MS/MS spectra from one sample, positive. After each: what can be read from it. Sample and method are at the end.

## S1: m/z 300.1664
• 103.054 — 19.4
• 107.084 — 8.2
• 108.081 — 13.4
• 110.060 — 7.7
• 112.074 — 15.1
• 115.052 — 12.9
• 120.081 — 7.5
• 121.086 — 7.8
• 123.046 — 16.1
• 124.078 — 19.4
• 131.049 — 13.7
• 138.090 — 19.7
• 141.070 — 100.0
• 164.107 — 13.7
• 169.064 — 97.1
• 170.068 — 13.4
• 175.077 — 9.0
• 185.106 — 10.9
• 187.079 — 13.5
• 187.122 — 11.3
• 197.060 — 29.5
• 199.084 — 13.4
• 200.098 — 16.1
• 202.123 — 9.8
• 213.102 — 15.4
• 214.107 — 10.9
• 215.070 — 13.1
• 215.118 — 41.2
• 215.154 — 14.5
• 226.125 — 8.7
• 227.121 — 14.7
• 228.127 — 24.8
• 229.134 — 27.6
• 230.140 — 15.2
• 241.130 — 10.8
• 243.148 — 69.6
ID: Likely calcium adduct ion: CaC14H30NOS+. RT = 307 s

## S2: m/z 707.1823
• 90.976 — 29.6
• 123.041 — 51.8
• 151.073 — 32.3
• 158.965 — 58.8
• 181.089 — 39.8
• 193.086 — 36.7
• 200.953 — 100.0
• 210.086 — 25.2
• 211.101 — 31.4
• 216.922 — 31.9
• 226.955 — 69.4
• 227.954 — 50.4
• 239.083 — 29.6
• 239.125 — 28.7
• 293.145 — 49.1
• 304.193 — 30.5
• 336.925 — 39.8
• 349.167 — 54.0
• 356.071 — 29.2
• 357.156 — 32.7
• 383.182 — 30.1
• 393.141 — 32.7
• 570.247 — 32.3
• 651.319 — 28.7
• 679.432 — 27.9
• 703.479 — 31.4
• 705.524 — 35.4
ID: Best ion formula, uncertain: C30H36NaO18+. Another ion of the same compound would help confirm this. RT = 604 s

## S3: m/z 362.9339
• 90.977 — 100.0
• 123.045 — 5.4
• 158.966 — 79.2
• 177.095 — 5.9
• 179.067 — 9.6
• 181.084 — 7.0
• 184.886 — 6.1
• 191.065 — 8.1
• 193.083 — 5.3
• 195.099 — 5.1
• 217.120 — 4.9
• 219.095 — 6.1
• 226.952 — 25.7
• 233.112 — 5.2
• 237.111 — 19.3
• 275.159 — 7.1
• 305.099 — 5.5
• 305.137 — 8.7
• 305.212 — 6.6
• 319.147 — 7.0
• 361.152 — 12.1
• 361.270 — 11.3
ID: Likely inorganic or metal-containing ion. This scan alone may not settle the call. RT = 639 s

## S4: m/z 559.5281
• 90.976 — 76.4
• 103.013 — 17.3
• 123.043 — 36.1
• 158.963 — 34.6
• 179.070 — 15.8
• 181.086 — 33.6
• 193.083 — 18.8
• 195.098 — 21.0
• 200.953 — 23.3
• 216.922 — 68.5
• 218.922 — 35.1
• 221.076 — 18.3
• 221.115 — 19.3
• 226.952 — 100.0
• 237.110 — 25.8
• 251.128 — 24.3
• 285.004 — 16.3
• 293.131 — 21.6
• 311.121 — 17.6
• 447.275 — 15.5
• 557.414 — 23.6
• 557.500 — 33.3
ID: Likely inorganic or metal-containing ion. This scan alone may not settle the call. RT = 647 s

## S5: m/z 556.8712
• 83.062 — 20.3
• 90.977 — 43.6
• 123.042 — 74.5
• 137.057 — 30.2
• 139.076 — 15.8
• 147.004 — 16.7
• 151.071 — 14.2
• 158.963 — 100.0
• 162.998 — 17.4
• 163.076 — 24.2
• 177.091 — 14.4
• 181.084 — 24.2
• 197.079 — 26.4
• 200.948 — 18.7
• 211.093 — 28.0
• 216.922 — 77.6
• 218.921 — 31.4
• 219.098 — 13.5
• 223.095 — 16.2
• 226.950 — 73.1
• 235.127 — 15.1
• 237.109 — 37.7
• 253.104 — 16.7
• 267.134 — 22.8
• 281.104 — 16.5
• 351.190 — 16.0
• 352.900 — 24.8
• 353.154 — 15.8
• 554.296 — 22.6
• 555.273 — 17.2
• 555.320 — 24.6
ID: Likely inorganic or metal-containing ion. This scan alone may not settle the call. RT = 649 s

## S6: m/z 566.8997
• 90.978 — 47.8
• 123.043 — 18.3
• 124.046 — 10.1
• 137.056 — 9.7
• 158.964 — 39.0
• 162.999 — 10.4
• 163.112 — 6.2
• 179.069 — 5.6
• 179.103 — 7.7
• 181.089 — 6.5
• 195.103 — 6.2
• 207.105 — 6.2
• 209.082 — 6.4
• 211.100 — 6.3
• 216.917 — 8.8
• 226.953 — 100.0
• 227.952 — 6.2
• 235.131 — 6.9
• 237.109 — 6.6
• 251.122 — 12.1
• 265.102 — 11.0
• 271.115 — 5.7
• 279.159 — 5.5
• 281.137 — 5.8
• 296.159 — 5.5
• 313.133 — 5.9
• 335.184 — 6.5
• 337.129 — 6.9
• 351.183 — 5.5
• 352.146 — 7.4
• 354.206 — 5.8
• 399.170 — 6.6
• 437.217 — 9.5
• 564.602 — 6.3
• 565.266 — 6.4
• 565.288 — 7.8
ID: Likely inorganic or metal-containing ion. This scan alone may not settle the call. RT = 650 s

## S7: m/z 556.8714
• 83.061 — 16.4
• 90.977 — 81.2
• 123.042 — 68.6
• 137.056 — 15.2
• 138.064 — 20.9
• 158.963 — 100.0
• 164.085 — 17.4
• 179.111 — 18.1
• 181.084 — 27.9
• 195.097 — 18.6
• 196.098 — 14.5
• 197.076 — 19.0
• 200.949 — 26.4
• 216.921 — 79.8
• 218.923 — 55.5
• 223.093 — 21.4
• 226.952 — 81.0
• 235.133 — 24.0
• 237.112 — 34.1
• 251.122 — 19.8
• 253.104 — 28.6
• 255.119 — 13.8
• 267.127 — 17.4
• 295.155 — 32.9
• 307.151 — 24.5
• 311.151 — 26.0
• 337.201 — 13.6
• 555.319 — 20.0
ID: Likely inorganic or metal-containing ion. This scan alone may not settle the call. RT = 650 s

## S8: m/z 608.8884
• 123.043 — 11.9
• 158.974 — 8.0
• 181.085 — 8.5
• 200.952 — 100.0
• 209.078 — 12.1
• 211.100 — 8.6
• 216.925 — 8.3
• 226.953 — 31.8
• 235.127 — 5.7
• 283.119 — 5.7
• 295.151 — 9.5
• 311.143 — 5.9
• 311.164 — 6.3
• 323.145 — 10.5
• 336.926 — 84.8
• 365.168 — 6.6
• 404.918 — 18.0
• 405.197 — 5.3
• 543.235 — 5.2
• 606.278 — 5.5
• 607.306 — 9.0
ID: Likely inorganic or metal-containing ion. This scan alone may not settle the call. RT = 657 s

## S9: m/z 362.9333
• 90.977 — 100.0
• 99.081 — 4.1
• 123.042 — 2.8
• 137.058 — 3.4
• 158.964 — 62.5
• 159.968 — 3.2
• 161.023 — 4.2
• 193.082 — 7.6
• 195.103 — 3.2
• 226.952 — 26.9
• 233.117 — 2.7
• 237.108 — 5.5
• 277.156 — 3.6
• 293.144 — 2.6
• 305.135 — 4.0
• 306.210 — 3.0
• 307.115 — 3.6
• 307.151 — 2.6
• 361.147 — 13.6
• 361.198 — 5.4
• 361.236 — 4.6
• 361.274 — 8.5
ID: Likely inorganic or metal-containing ion. RT = 671 s

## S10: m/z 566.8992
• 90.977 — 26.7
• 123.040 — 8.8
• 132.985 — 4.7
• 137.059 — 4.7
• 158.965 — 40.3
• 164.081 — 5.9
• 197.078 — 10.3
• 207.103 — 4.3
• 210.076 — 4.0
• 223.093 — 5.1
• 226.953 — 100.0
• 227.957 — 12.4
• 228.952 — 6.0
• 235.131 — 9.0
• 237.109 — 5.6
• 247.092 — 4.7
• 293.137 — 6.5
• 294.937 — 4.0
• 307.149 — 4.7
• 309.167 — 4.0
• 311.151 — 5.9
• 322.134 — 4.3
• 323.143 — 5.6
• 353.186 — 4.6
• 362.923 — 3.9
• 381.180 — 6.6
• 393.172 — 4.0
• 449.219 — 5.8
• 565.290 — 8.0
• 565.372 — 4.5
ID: Likely inorganic or metal-containing ion. RT = 676 s

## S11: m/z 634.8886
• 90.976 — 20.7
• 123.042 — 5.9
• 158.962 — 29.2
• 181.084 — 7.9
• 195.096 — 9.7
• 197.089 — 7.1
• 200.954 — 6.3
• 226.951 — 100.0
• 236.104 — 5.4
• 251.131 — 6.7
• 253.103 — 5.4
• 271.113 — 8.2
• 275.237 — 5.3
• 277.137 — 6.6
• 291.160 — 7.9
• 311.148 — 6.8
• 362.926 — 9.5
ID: Likely inorganic or metal-containing ion. RT = 678 s

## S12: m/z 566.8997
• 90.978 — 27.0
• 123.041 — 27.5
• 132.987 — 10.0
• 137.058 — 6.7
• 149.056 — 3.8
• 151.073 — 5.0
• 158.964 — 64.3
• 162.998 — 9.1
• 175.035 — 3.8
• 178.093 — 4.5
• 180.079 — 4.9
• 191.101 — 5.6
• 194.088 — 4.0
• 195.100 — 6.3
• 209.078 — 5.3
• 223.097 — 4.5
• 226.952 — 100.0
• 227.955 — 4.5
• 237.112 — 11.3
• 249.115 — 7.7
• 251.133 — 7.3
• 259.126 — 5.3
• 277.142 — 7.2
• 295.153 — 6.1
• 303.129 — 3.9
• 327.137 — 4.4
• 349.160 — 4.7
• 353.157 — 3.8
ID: Likely inorganic or metal-containing ion. RT = 679 s

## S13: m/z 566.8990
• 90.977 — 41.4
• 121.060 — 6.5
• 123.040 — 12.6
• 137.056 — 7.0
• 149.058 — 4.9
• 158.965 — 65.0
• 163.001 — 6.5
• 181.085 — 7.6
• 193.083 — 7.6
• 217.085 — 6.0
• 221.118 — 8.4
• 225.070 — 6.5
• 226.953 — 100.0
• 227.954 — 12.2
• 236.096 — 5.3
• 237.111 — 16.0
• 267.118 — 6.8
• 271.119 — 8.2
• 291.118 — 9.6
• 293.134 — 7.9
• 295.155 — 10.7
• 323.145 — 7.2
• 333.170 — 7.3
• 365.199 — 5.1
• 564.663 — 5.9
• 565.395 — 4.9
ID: Likely inorganic or metal-containing ion. RT = 681 s

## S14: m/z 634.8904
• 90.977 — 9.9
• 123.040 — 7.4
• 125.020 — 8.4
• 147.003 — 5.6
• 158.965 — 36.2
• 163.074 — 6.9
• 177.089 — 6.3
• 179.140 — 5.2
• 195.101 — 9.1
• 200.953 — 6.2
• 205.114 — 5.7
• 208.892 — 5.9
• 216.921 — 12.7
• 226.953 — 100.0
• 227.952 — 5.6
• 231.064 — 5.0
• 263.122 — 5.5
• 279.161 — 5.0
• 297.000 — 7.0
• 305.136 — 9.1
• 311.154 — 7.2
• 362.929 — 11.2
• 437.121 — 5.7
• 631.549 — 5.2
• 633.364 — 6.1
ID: Likely inorganic or metal-containing ion. This scan alone may not settle the call. RT = 688 s

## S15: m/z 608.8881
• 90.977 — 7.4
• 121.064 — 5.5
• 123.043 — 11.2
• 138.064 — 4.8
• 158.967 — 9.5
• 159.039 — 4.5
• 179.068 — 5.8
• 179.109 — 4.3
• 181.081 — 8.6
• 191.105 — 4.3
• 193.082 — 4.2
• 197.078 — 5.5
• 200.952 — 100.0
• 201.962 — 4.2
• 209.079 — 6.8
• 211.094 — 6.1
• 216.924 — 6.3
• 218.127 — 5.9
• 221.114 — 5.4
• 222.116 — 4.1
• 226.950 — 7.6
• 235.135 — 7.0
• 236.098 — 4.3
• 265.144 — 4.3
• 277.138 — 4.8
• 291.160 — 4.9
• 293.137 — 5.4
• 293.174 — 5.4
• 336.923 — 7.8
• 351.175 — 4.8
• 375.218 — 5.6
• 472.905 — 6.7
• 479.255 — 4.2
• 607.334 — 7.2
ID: Likely inorganic or metal-containing ion. This scan alone may not settle the call. RT = 689 s

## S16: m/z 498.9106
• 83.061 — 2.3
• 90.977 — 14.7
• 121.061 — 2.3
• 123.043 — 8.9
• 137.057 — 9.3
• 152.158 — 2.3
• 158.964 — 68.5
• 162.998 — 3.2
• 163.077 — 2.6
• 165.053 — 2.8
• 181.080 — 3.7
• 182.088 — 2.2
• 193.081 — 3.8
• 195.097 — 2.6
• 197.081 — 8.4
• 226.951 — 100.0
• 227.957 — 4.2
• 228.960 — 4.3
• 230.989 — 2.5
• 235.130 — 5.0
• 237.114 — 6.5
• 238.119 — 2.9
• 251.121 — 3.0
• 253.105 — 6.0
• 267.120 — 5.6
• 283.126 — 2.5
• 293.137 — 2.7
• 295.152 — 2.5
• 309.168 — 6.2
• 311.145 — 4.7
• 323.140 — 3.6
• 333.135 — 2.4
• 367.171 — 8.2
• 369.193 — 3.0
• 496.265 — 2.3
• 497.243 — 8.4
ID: Likely inorganic or metal-containing ion. This scan alone may not settle the call. RT = 690 s

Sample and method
Sample origin: Homo sapiens
MS platform: maXis
Preparation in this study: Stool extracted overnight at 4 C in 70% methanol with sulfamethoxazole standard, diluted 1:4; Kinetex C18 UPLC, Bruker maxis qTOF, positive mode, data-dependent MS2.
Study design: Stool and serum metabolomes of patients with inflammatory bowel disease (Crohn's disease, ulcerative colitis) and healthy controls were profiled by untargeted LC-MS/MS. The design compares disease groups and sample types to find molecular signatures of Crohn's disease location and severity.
This injection: clinical group: ulcerative colitis; material: feces
Dataset: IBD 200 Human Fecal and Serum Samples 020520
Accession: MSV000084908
